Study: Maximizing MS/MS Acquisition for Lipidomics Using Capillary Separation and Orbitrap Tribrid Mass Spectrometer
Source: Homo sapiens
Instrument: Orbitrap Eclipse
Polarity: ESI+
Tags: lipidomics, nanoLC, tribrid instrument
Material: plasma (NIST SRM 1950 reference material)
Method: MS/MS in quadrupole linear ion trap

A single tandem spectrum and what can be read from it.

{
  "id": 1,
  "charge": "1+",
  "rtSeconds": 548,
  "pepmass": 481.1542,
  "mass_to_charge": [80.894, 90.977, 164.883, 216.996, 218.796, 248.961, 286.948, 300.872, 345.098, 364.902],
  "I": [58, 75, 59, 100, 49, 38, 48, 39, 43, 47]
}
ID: No formula scored well. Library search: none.
